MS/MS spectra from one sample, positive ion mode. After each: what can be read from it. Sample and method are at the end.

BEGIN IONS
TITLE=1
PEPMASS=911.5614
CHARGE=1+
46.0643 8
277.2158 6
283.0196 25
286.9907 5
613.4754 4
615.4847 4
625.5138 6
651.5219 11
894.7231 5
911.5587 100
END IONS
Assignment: Ion formula probably C47H85NaO13P+.

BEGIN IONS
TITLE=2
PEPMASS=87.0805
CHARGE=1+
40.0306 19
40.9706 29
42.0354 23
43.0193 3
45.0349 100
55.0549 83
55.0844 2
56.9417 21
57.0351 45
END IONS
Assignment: C5H11O+; most likely C5H10O as [M+H]+. No structure assigned.

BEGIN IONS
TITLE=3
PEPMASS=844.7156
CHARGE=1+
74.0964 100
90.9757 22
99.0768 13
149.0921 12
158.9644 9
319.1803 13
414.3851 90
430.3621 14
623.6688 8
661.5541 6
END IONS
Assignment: Low-mass fragments fit 149.0921 C5H13N2O3+, 74.0964 C4H12N+.

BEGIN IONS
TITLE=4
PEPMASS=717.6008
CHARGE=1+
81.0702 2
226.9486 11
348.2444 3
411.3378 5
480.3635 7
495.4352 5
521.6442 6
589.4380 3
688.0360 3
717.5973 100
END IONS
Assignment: Ion formula probably C43H82NaO6+.

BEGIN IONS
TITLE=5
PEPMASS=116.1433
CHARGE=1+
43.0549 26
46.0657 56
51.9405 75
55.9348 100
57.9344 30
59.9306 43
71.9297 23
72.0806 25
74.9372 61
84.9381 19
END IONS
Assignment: C7H18N+; most likely C7H17N as [M+H]+. No structure assigned. Much of the strong signal is not assigned to this ion.

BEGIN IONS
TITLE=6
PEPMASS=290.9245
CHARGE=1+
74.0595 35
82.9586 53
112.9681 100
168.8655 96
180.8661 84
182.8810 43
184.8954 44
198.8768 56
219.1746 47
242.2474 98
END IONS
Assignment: Reads as inorganic or metal-containing ion.

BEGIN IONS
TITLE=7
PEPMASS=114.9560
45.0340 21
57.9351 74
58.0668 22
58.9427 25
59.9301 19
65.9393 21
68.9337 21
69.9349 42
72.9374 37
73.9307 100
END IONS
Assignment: Reads as inorganic or metal-containing ion.

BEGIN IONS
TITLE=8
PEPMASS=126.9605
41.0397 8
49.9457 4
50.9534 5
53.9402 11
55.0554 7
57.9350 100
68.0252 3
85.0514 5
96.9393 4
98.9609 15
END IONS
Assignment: Reads as inorganic or metal-containing ion.

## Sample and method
Species: Homo sapiens
Mass spectrometer: 6545 Q-TOF LC/MS
Study: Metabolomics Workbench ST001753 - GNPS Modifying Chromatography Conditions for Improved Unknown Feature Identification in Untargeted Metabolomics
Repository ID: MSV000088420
